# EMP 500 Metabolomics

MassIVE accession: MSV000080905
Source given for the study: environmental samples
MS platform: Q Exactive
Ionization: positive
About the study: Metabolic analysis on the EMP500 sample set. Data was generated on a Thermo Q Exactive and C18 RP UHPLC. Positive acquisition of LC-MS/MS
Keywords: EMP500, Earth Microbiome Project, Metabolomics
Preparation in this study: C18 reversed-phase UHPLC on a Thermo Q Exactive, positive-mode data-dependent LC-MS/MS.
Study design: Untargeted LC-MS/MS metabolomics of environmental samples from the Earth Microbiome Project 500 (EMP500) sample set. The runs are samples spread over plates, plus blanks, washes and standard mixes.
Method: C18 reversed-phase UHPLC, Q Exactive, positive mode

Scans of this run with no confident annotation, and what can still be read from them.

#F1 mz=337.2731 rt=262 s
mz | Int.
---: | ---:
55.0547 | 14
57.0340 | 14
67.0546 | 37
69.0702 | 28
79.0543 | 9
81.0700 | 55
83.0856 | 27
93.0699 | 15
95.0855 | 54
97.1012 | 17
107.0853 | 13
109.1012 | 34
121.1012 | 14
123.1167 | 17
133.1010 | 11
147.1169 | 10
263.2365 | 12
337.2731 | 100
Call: Tentative composition C21H37O3+. (p = 0.80).
Peaks: 337.2731 precursor; 263.2365 C18H31O+ (C3H6O2 lost); 147.1169 C11H15+; 133.1010 C10H13+; 123.1167 C9H15+; 121.1012 C9H13+; 109.1012 C8H13+; 107.0853 C8H11+; 97.1012 C7H13+; 95.0855 C7H11+; 93.0699 C7H9+; 83.0856 C6H11+; 81.0700 C6H9+; 79.0543 C6H7+; 69.0702 C5H9+; 67.0546 C5H7+; 57.0340 C3H5O+; 55.0547 C4H7+

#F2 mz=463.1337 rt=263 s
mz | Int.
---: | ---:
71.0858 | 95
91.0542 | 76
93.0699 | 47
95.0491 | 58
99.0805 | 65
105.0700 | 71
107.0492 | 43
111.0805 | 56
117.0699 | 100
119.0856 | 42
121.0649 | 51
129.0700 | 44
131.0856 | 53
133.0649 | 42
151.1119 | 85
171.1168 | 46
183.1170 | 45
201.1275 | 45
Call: By mass alone: 171.1168 C13H15+, 131.0856 C10H11+, 129.0700 C10H9+, 119.0856 C9H11+, 117.0699 C9H9+, 105.0700 C8H9+, 93.0699 C7H9+, 91.0542 C7H7+, 71.0858 C5H11+. Formula: undetermined. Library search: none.

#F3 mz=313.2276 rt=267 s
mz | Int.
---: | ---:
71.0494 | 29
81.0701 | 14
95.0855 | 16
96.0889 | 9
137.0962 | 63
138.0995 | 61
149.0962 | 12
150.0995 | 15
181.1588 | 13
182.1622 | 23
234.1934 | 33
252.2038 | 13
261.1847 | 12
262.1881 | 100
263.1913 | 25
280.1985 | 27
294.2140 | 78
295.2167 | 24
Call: By mass alone: 95.0855 C7H11+, 81.0701 C6H9+. Formula: undetermined. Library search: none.

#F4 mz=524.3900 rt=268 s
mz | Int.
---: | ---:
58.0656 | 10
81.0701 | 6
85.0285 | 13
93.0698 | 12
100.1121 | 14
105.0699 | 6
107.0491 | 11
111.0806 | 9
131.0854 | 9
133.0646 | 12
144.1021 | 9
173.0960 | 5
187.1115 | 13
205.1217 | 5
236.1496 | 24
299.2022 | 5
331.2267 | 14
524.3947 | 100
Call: By mass alone: 131.0854 C10H11+, 105.0699 C8H9+, 100.1121 C6H14N+, 93.0698 C7H9+, 85.0285 C4H5O2+, 81.0701 C6H9+, 58.0656 C3H8N+. Formula: undetermined. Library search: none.

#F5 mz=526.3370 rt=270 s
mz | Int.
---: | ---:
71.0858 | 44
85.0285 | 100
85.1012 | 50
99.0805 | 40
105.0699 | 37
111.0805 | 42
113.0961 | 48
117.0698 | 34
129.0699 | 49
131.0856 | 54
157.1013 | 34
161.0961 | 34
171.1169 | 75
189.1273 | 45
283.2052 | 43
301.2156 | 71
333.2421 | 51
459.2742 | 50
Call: Likely formula C28H44O8 ([M+NH4]+, ion C28H48NO8+). (p = 0.82).
Peaks: 459.2742 C27H39O6+ (CH9NO2 lost); 333.2421 C21H33O3+; 301.2156 C20H29O2+; 283.2052 C20H27O+; 189.1273 C13H17O+; 171.1169 C13H15+; 161.0961 C11H13O+; 157.1013 C12H13+; 131.0856 C10H11+; 129.0699 C10H9+; 117.0698 C9H9+; 113.0961 C7H13O+; 111.0805 C7H11O+; 105.0699 C8H9+; 99.0805 C6H11O+; 85.1012 C6H13+; 85.0285 C4H5O2+; 71.0858 C5H11+

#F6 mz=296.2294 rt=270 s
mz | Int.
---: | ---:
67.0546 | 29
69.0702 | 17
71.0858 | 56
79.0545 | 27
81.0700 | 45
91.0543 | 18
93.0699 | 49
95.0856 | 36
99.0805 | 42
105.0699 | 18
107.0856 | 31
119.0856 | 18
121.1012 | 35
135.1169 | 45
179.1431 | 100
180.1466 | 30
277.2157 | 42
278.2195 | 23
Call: The ion is C18H31O3+. What was isolated is the M+1 isotope of that ion. (p = 0.98)

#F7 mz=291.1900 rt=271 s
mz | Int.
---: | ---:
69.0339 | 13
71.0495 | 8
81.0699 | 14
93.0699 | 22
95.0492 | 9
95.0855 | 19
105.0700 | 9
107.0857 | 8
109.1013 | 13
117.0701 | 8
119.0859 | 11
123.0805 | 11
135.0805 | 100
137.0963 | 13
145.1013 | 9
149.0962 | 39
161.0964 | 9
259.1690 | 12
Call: By mass alone: 145.1013 C11H13+, 119.0859 C9H11+, 117.0701 C9H9+, 109.1013 C8H13+, 107.0857 C8H11+, 105.0700 C8H9+, 95.0855 C7H11+, 93.0699 C7H9+, 81.0699 C6H9+, 71.0495 C4H7O+, 69.0339 C4H5O+. Ranked ion formulas (unconfirmed): C13H27N2O5+ (95% of fragment height). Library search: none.

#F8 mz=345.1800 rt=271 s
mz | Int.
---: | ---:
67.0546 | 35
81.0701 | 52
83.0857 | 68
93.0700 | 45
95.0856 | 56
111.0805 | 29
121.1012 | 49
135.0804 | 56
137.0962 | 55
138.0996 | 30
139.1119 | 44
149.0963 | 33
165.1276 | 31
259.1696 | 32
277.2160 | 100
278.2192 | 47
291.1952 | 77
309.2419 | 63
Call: By mass alone: 121.1012 C9H13+, 95.0856 C7H11+, 93.0700 C7H9+, 83.0857 C6H11+, 81.0701 C6H9+, 67.0546 C5H7+. Formula: undetermined. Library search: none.

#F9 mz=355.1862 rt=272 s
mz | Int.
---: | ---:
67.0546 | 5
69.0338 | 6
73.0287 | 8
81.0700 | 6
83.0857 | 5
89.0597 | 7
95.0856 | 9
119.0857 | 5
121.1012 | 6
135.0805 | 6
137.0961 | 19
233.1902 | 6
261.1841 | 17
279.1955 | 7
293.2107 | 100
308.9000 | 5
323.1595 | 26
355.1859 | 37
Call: Tentative composition C20H28NaO4+. Another ion of the same compound would help confirm this.

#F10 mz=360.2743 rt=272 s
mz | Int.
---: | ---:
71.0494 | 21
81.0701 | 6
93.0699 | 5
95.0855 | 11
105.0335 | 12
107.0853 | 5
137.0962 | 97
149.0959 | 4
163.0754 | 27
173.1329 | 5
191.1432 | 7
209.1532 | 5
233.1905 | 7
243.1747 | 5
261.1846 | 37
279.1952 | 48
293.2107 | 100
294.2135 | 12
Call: Tentative composition C19H38NO5+. (p = 0.82).
Peaks: 293.2107 C18H29O3+ (CH9NO2 lost); 279.1952 C17H27O3+ (C2H11NO2 lost); 261.1846 C17H25O2+ (C2H13NO3 lost); 243.1747 C17H23O+; 233.1905 C16H25O+; 191.1432 C13H19O+; 173.1329 C13H17+; 163.0754 C10H11O2+; 149.0959 C10H13O+; 137.0962 C9H13O+; 107.0853 C8H11+; 105.0335 C7H5O+; 95.0855 C7H11+; 93.0699 C7H9+; 81.0701 C6H9+; 71.0494 C4H7O+

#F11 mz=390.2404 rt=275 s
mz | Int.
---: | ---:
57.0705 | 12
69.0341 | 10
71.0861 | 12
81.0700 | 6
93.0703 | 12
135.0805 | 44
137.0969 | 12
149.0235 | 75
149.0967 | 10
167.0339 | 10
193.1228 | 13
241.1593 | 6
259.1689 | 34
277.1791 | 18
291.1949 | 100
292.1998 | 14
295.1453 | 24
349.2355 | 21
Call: Tentative composition C26H32NO2+. A better scan would help confirm this. Some main peaks are unassigned, so the spectrum may be mixed.

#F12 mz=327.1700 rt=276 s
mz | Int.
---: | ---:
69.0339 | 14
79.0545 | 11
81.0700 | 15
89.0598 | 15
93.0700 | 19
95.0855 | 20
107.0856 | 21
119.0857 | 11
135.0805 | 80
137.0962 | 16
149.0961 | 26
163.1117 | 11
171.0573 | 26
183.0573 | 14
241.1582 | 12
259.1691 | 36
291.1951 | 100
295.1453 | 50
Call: Tentative composition C19H23N2O3+. This spectrum alone may not be enough to confirm it. (p = 0.58).
Peaks: 295.1453 C18H19N2O2+ (CH4O lost); 259.1691 C17H23O2+ (C2N2O lost); 241.1582 C17H21O+ (C2H2N2O2 lost); 163.1117 C11H15O+; 149.0961 C10H13O+; 137.0962 C9H13O+; 135.0805 C9H11O+; 119.0857 C9H11+; 107.0856 C8H11+; 95.0855 C7H11+; 93.0700 C7H9+; 81.0700 C6H9+; 79.0545 C6H7+; 69.0339 C4H5O+

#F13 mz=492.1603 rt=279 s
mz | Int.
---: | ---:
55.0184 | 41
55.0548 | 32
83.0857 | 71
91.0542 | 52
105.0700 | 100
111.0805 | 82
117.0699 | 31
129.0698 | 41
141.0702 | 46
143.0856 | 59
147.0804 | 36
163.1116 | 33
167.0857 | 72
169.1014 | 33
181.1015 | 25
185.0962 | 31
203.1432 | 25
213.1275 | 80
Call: By mass alone: 169.1014 C13H13+, 143.0856 C11H11+, 141.0702 C11H9+, 129.0698 C10H9+, 117.0699 C9H9+, 105.0700 C8H9+, 91.0542 C7H7+, 83.0857 C6H11+, 55.0548 C4H7+, 55.0184 C3H3O+. Formula: undetermined. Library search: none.

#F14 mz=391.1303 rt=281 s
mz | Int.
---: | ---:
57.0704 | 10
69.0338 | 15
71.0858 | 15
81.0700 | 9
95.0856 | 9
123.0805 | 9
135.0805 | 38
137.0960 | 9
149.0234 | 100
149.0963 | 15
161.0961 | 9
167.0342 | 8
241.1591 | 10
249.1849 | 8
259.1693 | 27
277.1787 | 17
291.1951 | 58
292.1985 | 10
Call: By mass alone: 95.0856 C7H11+, 81.0700 C6H9+, 71.0858 C5H11+, 57.0704 C4H9+. Formula: undetermined. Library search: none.

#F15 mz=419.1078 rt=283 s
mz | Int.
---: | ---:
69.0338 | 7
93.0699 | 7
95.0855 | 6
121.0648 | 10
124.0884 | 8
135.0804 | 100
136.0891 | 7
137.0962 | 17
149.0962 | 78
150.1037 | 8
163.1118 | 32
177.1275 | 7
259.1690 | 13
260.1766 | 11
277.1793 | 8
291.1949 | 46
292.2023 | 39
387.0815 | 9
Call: By mass alone: 95.0855 C7H11+, 93.0699 C7H9+. Formula: undetermined. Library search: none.

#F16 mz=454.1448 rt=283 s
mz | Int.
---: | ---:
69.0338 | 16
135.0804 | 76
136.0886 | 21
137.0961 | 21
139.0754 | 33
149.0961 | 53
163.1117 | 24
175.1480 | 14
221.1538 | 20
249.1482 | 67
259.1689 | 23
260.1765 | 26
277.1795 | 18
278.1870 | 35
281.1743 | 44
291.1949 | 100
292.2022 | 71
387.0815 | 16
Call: Formula: undetermined. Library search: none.

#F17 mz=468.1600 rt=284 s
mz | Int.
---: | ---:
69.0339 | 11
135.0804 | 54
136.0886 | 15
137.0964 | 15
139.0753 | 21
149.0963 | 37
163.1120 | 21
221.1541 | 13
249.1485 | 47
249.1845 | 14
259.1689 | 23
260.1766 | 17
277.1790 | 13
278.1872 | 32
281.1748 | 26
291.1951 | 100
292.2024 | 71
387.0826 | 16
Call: By mass alone: 69.0339 C4H5O+. Ranked ion formulas (unconfirmed): C20H26N3O10+ (100% of fragment height). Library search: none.

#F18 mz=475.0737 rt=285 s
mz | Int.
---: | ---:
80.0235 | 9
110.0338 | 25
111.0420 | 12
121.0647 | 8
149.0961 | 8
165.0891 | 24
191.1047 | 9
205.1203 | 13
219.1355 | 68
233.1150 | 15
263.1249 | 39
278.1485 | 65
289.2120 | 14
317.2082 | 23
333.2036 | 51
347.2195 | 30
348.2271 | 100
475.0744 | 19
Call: By mass alone: 80.0235 C3H2N3+. Formula: undetermined. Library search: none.

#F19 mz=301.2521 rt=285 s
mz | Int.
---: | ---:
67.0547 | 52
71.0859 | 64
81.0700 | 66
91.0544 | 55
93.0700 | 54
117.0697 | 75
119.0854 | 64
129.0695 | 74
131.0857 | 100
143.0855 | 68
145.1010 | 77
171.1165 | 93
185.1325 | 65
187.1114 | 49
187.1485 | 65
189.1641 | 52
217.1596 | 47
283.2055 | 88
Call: Tentative composition C21H33O+. (p = 0.83).
Peaks: 217.1596 C15H21O+ (C6H12 lost); 189.1641 C14H21+; 187.1485 C14H19+; 187.1114 C13H15O+; 185.1325 C14H17+; 171.1165 C13H15+; 145.1010 C11H13+; 143.0855 C11H11+; 131.0857 C10H11+; 129.0695 C10H9+; 119.0854 C9H11+; 117.0697 C9H9+; 93.0700 C7H9+; 91.0544 C7H7+; 81.0700 C6H9+; 71.0859 C5H11+; 67.0547 C5H7+

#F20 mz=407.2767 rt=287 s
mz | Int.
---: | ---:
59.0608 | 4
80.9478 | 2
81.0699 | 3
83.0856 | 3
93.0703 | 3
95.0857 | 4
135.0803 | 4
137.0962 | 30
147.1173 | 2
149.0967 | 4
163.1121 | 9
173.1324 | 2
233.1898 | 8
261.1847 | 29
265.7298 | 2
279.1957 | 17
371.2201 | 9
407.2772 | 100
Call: By mass alone: 173.1324 C13H17+, 149.0967 C10H13O+, 147.1173 C11H15+, 95.0857 C7H11+, 93.0703 C7H9+, 83.0856 C6H11+, 81.0699 C6H9+, 59.0608 C2H7N2+. Ranked ion formulas (unconfirmed): C24H39O5+ (77% of fragment height). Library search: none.

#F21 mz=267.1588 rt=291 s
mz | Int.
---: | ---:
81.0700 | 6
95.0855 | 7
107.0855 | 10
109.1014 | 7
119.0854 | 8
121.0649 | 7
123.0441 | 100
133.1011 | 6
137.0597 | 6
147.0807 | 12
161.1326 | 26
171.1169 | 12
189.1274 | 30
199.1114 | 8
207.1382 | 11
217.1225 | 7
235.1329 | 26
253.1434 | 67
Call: Likely formula C15H22O4 ([M+H]+, ion C15H23O4+). (p = 0.87).
Peaks: 253.1434 C14H21O4+ (CH2 lost); 235.1329 C14H19O3+ (CH4O lost); 217.1225 C14H17O2+ (CH6O2 lost); 207.1382 C13H19O2+ (C2H4O2 lost); 199.1114 C14H15O+ (CH8O3 lost); 189.1274 C13H17O+ (C2H6O3 lost); 171.1169 C13H15+ (C2H8O4 lost); 161.1326 C12H17+; 147.0807 C10H11O+; 137.0597 C8H9O2+; 133.1011 C10H13+; 123.0441 C7H7O2+; 121.0649 C8H9O+; 119.0854 C9H11+; 109.1014 C8H13+; 107.0855 C8H11+; 95.0855 C7H11+; 81.0700 C6H9+

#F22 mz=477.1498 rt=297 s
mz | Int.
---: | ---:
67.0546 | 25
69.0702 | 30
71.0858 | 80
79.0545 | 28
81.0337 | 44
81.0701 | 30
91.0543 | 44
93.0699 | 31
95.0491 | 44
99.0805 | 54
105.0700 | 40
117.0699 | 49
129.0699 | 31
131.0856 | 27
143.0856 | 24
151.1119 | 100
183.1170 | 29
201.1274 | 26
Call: By mass alone: 143.0856 C11H11+, 131.0856 C10H11+, 129.0699 C10H9+, 117.0699 C9H9+, 105.0700 C8H9+, 93.0699 C7H9+, 91.0543 C7H7+, 81.0701 C6H9+, 79.0545 C6H7+, 71.0858 C5H11+, 69.0702 C5H9+, 67.0546 C5H7+. Ranked ion formulas (unconfirmed): C22H25N2O10+ (100% of fragment height). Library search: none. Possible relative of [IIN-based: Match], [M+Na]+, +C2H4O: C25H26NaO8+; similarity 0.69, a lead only.

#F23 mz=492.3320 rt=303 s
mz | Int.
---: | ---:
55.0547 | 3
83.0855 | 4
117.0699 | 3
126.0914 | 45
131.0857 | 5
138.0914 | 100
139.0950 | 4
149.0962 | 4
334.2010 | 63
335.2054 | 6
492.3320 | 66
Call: Tentative composition C28H46NO6+. A better scan would help confirm this. (p = 0.68).
Peaks: 492.3320 precursor; 334.2010 C19H28NO4+; 149.0962 C10H13O+; 138.0914 C8H12NO+; 131.0857 C10H11+; 126.0914 C7H12NO+; 83.0855 C6H11+

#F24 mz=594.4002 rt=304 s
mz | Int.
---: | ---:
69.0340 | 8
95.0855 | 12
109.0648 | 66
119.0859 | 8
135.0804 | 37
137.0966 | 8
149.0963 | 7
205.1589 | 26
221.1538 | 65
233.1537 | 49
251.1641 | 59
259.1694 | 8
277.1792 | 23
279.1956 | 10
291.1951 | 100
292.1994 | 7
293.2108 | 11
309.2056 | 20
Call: Tentative composition C33H56NO8+. (p = 0.86).
Peaks: 309.2056 C18H29O4+; 293.2108 C18H29O3+; 291.1951 C18H27O3+; 279.1956 C17H27O3+; 277.1792 C17H25O3+; 259.1694 C17H23O2+; 251.1641 C15H23O3+; 233.1537 C15H21O2+; 221.1538 C14H21O2+; 205.1589 C14H21O+; 149.0963 C10H13O+; 137.0966 C9H13O+; 135.0804 C9H11O+; 119.0859 C9H11+; 109.0648 C7H9O+; 95.0855 C7H11+; 69.0340 C4H5O+

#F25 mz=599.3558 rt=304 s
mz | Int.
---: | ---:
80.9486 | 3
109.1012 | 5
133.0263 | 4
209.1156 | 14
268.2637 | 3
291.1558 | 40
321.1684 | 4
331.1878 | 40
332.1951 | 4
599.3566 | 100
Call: Tentative composition C33H52NaO8+. (p = 0.51).
Peaks: 599.3566 precursor; 331.1878 C18H28NaO4+; 291.1558 C15H24NaO4+; 209.1156 C10H18NaO3+; 133.0263 C6H6NaO2+; 109.1012 C8H13+
